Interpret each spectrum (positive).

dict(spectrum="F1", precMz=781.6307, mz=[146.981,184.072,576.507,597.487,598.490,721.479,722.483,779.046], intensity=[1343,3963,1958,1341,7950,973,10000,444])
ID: Tentative composition C45H86N2O6P+. A better scan would help confirm this. Elutes at 387 s.

dict(spectrum="F2", precMz=724.5294, mz=[119.084,131.085,133.101,147.117,157.100,171.115,184.073,203.178,266.283,269.225,279.267,361.273,364.261,438.297,484.283,583.508,706.518,724.529], intensity=[94,75,70,54,69,71,103,171,218,170,68,4070,2332,86,192,581,208,10000], ann=["","","","","","","","C15H23+","C18H36N+","C20H29+","","C23H37O3+","","","C25H43NO6P+","C39H67O3+","C41H73NO6P+ (loss of H2O)","C41H75NO7P+ precursor"])
ID: Tentatively the lipid PE O-36:5 (C41H74NO7P, [M+H]+). Elutes at 407 s.

dict(spectrum="F3", precMz=764.5592, mz=[125.000,146.981,184.073,185.076,186.077,187.081,279.270,559.508,579.536,581.490,705.485,760.589,762.140], intensity=[571,571,10000,3235,3348,785,403,576,2347,1016,8204,2120,491], ann=["","C2H5NaO4P+","","","C8H12NO4+","","C19H35O+","","","","C39H71NaO7P+ (loss of C3H9N)","",""])
ID: Tentative composition C42H80NNaO7P+. Class: Glycerophospholipids. Elutes at 409 s.

dict(spectrum="F4", precMz=814.5745, mz=[124.998,146.981,184.072,184.097,185.076,186.076,187.079,279.272,609.519,631.504,755.501,812.000,814.577], intensity=[79,126,1744,56,414,229,64,50,107,526,2308,132,10000], ann=["","C2H5NaO4P+","","","","","","","","","C43H73NaO7P+ (loss of C3H9N)","","C46H82NNaO7P+ precursor"])
ID: Likely formula C46H82NO7P ([M+Na]+, ion C46H82NNaO7P+). Class: Glycerophospholipids. A better scan would help confirm this. Elutes at 410 s.

dict(spectrum="F5", precMz=856.5840, mz=[146.981,184.073,651.536,673.518,797.512,853.832,856.586], intensity=[58,69,164,1586,1815,63,10000], ann=["","","","","C45H75NaO8P+ (loss of C3H9N)","","C48H84NNaO8P+ precursor"])
ID: Likely formula C48H84NO8P ([M+Na]+, ion C48H84NNaO8P+). Class: Glycerophospholipids. Elutes at 418 s.

dict(spectrum="F6", precMz=832.5869, mz=[146.981,627.536,649.521,773.514,829.917,832.587], intensity=[98,166,1677,1729,62,10000], ann=["C2H5NaO4P+","","","C43H75NaO8P+ (loss of C3H9N)","","C46H84NNaO8P+ precursor"])
ID: Likely formula C46H84NO8P ([M+Na]+, ion C46H84NNaO8P+). Class: Glycerophospholipids. Elutes at 422 s.

dict(spectrum="F7", precMz=622.3425, mz=[215.143,223.053,225.068,271.206,279.115,335.178,381.065,437.130,493.192,510.189,549.255,566.256,605.317], intensity=[102,102,107,398,330,976,115,648,1622,110,3188,135,10000], ann=["","","","","","","","C21H27O6P2+","C25H35O6P2+","","C29H43O6P2+ (loss of C4H11N)","","C33H51O6P2+ (loss of NH3)"])
ID: Likely Bis (2,4-di-tert-butylphenyl) pentaerythritol diphosphite, CC(C)(C)c1ccc(OP2OCC3(CO2)COP(Oc2ccc(C(C)(C)C)cc2C(C)(C)C)OC3)c(C(C)(C)C)c1 (C33H50O6P2, [M+NH4]+). Elutes at 441 s.
Possible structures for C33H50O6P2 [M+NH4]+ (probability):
71% Bis (2,4-di-tert-butylphenyl) pentaerythritol diphosphite, CC(C)(C)c1ccc(OP2OCC3(CO2)COP(Oc2ccc(C(C)(C)C)cc2C(C)(C)C)OC3)c(C(C)(C)C)c1
29% not listed

dict(spectrum="F8", precMz=623.3229, mz=[159.081,177.088,215.144,223.055,259.073,271.205,272.210,279.115,297.127,315.139,335.180,336.180,339.286,353.187,381.074,382.069,437.130,438.132,493.193,494.198,503.304,549.257,550.258,567.267,604.375,605.317,606.321,623.328], intensity=[214,146,339,151,178,726,370,294,262,144,646,896,181,392,188,159,333,643,704,1309,171,889,3484,598,199,426,10000,4268], ann=["","","","","","C19H27O+","","","","","C26H23+","","","","","","","","C25H35O6P2+","","","C29H43O6P2+ (loss of C4H10O)","","C29H45O7P2+ (loss of C4H8)","","C33H51O6P2+ (loss of H2O)","","C33H53O7P2+ precursor"])
ID: Tentative composition C33H53O7P2+. Another ion of the same compound would help confirm this. Elutes at 441 s.

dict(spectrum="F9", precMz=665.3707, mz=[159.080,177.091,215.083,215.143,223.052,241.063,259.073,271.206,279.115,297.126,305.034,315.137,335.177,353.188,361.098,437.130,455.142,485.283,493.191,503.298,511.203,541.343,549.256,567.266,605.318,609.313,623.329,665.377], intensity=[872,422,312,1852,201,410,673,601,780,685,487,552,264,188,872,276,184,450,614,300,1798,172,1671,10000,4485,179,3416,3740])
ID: Formula candidates: C36H59O7P2+ 0.09. Elutes at 441 s.

dict(spectrum="F10", precMz=817.6794, mz=[125.000,146.983,184.073,185.076,447.337,465.348,634.528,757.518,758.522,758.606,799.674,815.029,817.683], intensity=[63,53,3303,59,70,876,228,116,1190,173,266,101,10000], ann=["","","C5H15NO4P+","","","C23H50N2O5P+","","","","C43H85NO7P+ (loss of C3H9N)","C46H92N2O6P+ (loss of H2O)","","C46H94N2O7P+ precursor"])
ID: Likely the lipid SM 41:1;O3 (C46H93N2O7P, [M+H]+). Elutes at 443 s.

dict(spectrum="F11", precMz=576.5511, mz=[89.061,95.088,107.074,133.087,177.110,195.123,264.268,282.275,377.327,576.556], intensity=[474,245,104,823,234,4265,653,338,864,10000], ann=["","","","","","C8H19O5+","C18H34N+","","C21H45O5+","C34H74NO5+ precursor"])
ID: Tentative composition C34H74NO5+. Elutes at 443 s.
Possible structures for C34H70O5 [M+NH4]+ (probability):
19% CCCCCCCCCCCCCCCCCCCCCCCCCCOCCOCCOCCOCCO (in silico)
81% not listed

dict(spectrum="F12", precMz=680.4828, mz=[383.141,439.204,495.268,551.331,607.394,663.457,680.484], intensity=[108,446,2046,2404,3337,10000,1090], ann=["","C26H32O4P+","C30H40O4P+","C34H48O4P+","C38H56O4P+ (loss of C4H11N)","C42H64O4P+ (loss of NH3)","C42H67NO4P+ precursor"])
ID: Likely Tris(2,4-di-tert-butylphenyl)phosphate, CC(C)(C)c1ccc(OP(=O)(Oc2ccc(C(C)(C)C)cc2C(C)(C)C)Oc2ccc(C(C)(C)C)cc2C(C)(C)C)c(C(C)(C)C)c1 (C42H63O4P, [M+NH4]+). Class: Organic phosphoric acids and derivatives. Elutes at 460 s.
Possible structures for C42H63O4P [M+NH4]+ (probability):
73% Tris(2,4-di-tert-butylphenyl)phosphate, CC(C)(C)c1ccc(OP(=O)(Oc2ccc(C(C)(C)C)cc2C(C)(C)C)Oc2ccc(C(C)(C)C)cc2C(C)(C)C)c(C(C)(C)C)c1
4% tris(3,5-ditert-butylphenyl) phosphate, CC(C)(C)c1cc(OP(=O)(Oc2cc(C(C)(C)C)cc(C(C)(C)C)c2)Oc2cc(C(C)(C)C)cc(C(C)(C)C)c2)cc(C(C)(C)C)c1
23% not listed

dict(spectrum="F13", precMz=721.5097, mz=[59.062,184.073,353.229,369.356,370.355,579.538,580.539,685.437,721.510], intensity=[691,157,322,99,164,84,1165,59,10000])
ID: Tentative composition C44H70N2O4P+. Another ion of the same compound would help confirm this. Elutes at 462 s.

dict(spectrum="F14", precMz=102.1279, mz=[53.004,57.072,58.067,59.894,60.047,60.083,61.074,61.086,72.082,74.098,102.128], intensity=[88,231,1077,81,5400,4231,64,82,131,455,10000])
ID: Tentative composition C6H16N+. Elutes at 466 s.

dict(spectrum="F15", precMz=806.5676, mz=[184.073,311.293,586.596,601.519,604.604,605.604,623.504,623.624,747.497,747.533,747.606,777.108,777.611,804.523,806.572], intensity=[2490,404,530,314,954,233,1015,264,972,360,608,707,922,254,10000], ann=["C5H15NO4P+","C20H39O2+","C40H76NO+","C39H69O4+","C40H78NO2+","","","","C43H72O8P+ (loss of C3H9N)","C44H76O7P+ (loss of C2H5NO)","","","","","C46H81NO8P+ precursor"])
ID: Likely formula C46H80NO8P ([M+H]+, ion C46H81NO8P+). Class: Glycerophospholipids. Elutes at 475 s.

dict(spectrum="F16", precMz=835.6710, mz=[652.602,776.596,832.974,835.669], intensity=[1440,2729,93,10000], ann=["","C44H84NNaO6P+ (loss of C3H9N)","","C47H93N2NaO6P+ precursor"])
ID: Likely the lipid SM 42:2;O2 (C47H93N2O6P, [M+Na]+). Elutes at 475 s.

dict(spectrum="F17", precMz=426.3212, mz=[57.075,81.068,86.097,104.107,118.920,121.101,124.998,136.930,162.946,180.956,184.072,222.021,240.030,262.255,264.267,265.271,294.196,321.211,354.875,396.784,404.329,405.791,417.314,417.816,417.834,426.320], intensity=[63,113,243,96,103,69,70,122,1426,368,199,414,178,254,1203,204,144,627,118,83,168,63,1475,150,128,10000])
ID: Mass differences fit C6H10O5 to 264.267. Small ions: 104.107 C5H14NO+, 86.097 C5H12N+. Elutes at 478 s.

dict(spectrum="F18", precMz=748.6243, mz=[184.072,607.569,727.576,731.636,748.625], intensity=[2378,1248,126,77,10000], ann=["C5H15NO4P+","C39H75O4+","","","C42H87NO7P+ precursor"])
ID: Likely the lipid PC O-34:0 (C42H86NO7P, [M+H]+). Elutes at 478 s.

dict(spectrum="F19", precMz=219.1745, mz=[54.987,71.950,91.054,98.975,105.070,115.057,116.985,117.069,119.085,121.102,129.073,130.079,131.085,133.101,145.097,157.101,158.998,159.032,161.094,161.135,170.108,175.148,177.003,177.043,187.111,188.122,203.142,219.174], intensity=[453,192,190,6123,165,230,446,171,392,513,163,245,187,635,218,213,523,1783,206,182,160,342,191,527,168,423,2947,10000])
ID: Small ions: 133.101 C10H13+, 121.102 C9H13+, 119.085 C9H11+. Elutes at 482 s.

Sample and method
Organism: Ovis aries
Dose: medium
Material: plasma
Treatment: gestational BPA
Data set: Metabolomics Workbench ST000686 - GNPS - Lipodomics and Gestational bisphenol A (BPA) exposure
Tags: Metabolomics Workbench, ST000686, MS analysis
